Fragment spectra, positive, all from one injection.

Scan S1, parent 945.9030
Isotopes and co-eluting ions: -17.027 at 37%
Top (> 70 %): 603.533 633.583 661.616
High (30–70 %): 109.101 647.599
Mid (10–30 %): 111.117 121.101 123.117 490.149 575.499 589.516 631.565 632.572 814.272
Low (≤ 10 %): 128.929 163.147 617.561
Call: Best ion formula, uncertain: C61H118NO5+. The selected precursor is its M+1 isotope peak. RT = 1303 s CE 30.

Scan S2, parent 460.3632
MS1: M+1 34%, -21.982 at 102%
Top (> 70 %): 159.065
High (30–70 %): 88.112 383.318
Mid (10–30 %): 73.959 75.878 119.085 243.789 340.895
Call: Composition C25H50NO6+; not identified further. A better scan would help confirm this. Confidence 0.95. RT = 1303 s CE 30.
Peaks:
  119.085 C9H11+
  159.065 C7H11O4+

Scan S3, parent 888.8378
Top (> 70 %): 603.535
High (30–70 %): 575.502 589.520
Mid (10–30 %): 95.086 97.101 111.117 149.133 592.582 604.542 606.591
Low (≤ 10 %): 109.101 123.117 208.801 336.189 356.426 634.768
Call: Best ion formula, uncertain: C57H110NO5+. The spectrum may be mixed. RT = 1303 s CE 30.
Peaks:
  95.086 C7H11+
  97.101 C7H13+
  109.101 C8H13+
  111.117 C8H15+
  123.117 C9H15+
  149.133 C11H17+
  575.502 C37H67O4+
  589.520 C38H69O4+
  603.535 C39H71O4+
  604.542 C39H72O4+•

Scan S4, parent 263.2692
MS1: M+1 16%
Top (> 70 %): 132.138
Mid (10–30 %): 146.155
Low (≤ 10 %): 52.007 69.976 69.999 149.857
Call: Best ion formula, uncertain: C14H35N2O2+. A better scan would help confirm this. Confidence 0.73. RT = 1303 s CE 30.
Peaks:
  132.138 C7H18NO+
  146.155 C8H20NO+

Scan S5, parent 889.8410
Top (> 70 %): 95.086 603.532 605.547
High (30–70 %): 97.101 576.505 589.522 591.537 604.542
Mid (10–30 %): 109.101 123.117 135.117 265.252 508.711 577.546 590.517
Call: By mass alone: 123.117 C9H15+, 109.101 C8H13+, 97.101 C7H13+, 95.086 C7H11+. The spectrum may be mixed. RT = 1303 s CE 30.

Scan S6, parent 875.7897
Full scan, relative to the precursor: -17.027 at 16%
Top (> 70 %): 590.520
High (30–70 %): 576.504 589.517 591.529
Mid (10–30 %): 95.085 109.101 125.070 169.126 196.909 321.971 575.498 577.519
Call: Composition C55H104NO6+; not identified further. The selected precursor is its M+1 isotope peak. RT = 1303 s CE 30.

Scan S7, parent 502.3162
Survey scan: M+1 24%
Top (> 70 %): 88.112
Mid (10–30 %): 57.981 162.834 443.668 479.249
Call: Candidate ion formulas, none certain: C29H44NO6+ 0.29. By mass alone: 88.112 C5H14N+. RT = 1304 s CE 30.

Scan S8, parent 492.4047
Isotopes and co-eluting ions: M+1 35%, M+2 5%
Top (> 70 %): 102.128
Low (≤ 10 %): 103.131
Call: Best ion formula, uncertain: C30H54NO4+. Confidence 0.72. RT = 1304 s CE 30.
Peaks:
  102.128 C6H16N+

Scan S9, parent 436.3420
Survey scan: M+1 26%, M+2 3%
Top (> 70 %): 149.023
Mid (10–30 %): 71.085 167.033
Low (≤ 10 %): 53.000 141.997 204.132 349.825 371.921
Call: Ion C26H46NO4+, likely [M+NH4]+ of C26H42O4; structure open. Confidence 0.91. RT = 1304 s CE 30.
Peaks:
  71.085 C5H11+
  149.023 C8H5O3+
  167.033 C8H7O4+
Candidates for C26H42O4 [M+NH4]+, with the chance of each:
  Dinonyl phthalate, CCCCCCCCCOC(=O)c1ccccc1C(=O)OCCCCCCCCC, p=11%
  Octyl decyl phthalate, CCCCCCCCCCOC(=O)c1ccccc1C(=O)OCCCCCCCC, p=5%
  1-O-heptyl 2-O-undecyl benzene-1,2-dicarboxylate, CCCCCCCCCCCOC(=O)c1ccccc1C(=O)OCCCCCCC, p=4%
  bis(2-ethylheptyl) benzene-1,2-dicarboxylate, CCCCCC(CC)COC(=O)c1ccccc1C(=O)OCC(CC)CCCCC, p=3%
  something else, p=77%

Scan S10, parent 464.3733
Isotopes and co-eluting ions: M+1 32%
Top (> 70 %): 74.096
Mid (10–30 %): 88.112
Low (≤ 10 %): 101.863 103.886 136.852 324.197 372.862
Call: Best ion formula, uncertain: C28H50NO4+. Confidence 0.82. RT = 1304 s CE 30.
Peaks:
  74.096 C4H12N+
  88.112 C5H14N+

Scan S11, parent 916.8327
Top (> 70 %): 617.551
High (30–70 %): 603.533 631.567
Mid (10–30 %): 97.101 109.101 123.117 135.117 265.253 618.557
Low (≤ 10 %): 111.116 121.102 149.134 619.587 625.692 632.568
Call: Best ion formula, uncertain: C58H110NO6+. The spectrum may be mixed. RT = 1304 s CE 30.
Peaks:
  97.101 C7H13+
  109.101 C8H13+
  111.116 C8H15+
  121.102 C9H13+
  123.117 C9H15+
  135.117 C10H15+
  603.533 C39H71O4+
  617.551 C40H73O4+

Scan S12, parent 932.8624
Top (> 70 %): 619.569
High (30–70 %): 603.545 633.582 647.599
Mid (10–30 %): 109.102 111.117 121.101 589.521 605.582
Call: Composition C59H114NO6+; not identified further. The spectrum may be mixed. RT = 1304 s CE 30.

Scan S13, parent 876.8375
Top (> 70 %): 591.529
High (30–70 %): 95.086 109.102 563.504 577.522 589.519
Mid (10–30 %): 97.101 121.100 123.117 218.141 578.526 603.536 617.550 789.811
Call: Composition C56H110NO5+; not identified further. The spectrum may be mixed. RT = 1305 s CE 30.

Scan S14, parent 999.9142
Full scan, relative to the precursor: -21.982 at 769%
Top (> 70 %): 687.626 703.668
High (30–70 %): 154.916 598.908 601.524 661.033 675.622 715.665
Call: Composition C64H120NO6+; not identified further. The selected precursor is its M+1 isotope peak. RT = 1305 s CE 30.

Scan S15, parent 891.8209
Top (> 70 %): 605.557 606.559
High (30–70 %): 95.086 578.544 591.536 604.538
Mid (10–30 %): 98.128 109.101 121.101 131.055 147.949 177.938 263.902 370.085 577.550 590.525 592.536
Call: Best ion formula, uncertain: C56H108NO6+. The selected precursor is its M+1 isotope peak. The spectrum may be mixed. RT = 1305 s CE 30.

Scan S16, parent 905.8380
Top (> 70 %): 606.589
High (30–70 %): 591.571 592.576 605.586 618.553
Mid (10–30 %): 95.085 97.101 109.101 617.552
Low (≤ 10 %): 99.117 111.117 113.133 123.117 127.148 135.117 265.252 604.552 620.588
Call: Best ion formula, uncertain: C57H110NO6+. The selected precursor is its M+1 isotope peak. The spectrum may be mixed. RT = 1305 s CE 30.

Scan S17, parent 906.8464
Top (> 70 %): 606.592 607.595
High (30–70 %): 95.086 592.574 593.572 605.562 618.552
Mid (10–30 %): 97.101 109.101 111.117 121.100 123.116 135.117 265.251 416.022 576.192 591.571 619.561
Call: Composition C57H112NO6+; not identified further. Class: Glycerolipids. A better scan would help confirm this. Confidence 0.92. The spectrum may be mixed. RT = 1305 s CE 30.
Peaks:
  95.086 C7H11+
  97.101 C7H13+
  109.101 C8H13+
  111.117 C8H15+
  121.100 C9H13+
  123.116 C9H15+
  135.117 C10H15+
  591.571 C39H75O3+

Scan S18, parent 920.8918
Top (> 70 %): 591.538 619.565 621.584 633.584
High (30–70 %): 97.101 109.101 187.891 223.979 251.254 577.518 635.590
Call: Best ion formula, uncertain: C59H116NO5+. The selected precursor is its M+2 isotope peak. The spectrum may be mixed. RT = 1305 s CE 30.

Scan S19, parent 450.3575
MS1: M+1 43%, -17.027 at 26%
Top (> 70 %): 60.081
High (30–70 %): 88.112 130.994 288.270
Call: Best ion formula, uncertain: C27H48NO4+. A better scan would help confirm this. Confidence 0.83. RT = 1305 s CE 30.
Peaks:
  60.081 C3H10N+
  88.112 C5H14N+

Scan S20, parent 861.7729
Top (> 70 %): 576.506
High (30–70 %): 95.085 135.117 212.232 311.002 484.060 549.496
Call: Composition C54H102NO6+; not identified further. The selected precursor is its M+1 isotope peak. RT = 1305 s CE 30.

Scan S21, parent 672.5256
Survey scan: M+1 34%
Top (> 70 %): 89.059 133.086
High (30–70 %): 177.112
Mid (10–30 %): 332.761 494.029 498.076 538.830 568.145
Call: [M+NH4]+ of C34H70O11; a weak lead is CCCCCCCCCCCCCCOCCOCCOCCOCCOCCOCCOCCOCCOCCOCCO or something close to it. Class: Organooxygen compounds. Confidence 0.65. RT = 1305 s CE 30.
Peaks:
  89.059 C4H9O2+
  133.086 C6H13O3+
  177.112 C8H17O4+
Candidates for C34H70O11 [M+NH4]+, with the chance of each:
  CCCCCCCCCCCCCCOCCOCCOCCOCCOCCOCCOCCOCCOCCOCCO, p=65%
  something else, p=35%

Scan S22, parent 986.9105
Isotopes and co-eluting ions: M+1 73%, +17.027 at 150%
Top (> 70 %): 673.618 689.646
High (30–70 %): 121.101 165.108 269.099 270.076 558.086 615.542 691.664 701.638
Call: Composition C63H120NO6+; not identified further. RT = 1306 s CE 30.

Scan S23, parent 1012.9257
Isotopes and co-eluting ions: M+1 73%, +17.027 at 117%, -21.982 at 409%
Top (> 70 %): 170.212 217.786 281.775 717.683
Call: Best ion formula, uncertain: C65H122NO6+. A better scan would help confirm this. Some main peaks are unassigned, so the spectrum may be mixed. RT = 1306 s CE 30.

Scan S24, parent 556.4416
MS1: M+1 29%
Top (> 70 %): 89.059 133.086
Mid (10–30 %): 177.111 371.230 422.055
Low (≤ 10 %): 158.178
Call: [M+NH4]+ of C28H58O9; probably Octaethylene glycol monododecyl ether, CCCCCCCCCCCCOCCOCCOCCOCCOCCOCCOCCOCCO or a near isomer. Confidence 0.74. RT = 1306 s CE 30.
Peaks:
  89.059 C4H9O2+
  133.086 C6H13O3+
  177.111 C8H17O4+
Candidates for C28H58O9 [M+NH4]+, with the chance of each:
  Octaethylene glycol monododecyl ether, CCCCCCCCCCCCOCCOCCOCCOCCOCCOCCOCCOCCO, p=74%
  something else, p=26%

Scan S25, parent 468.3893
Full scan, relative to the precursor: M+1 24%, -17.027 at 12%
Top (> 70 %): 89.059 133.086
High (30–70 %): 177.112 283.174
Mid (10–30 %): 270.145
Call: Ion C24H54NO7+, likely [M+NH4]+ of C24H50O7; structure open. Class: Organooxygen compounds. Confidence 0.77. RT = 1306 s CE 30.
Peaks:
  283.174 C12H27O7+
Candidates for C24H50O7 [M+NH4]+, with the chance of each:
  Hexaethylene glycol monododecyl ether, CCCCCCCCCCCCOCCOCCOCCOCCOCCOCCO, p=14%
  CCCCCCCCCCC(C)OCCOCCOCCOCCOCCOCCO (in silico), p=10%
  CC(C)CC(C)CC(CC(C)C)OCCOCCOCCOCCOCCOCCO, p=5%
  something else, p=71%

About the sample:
Instrument: Thermo Orbitrap ID-X Tribrid
Run type: pooled QC
Method: positive mode lipidomics, C18
Sample: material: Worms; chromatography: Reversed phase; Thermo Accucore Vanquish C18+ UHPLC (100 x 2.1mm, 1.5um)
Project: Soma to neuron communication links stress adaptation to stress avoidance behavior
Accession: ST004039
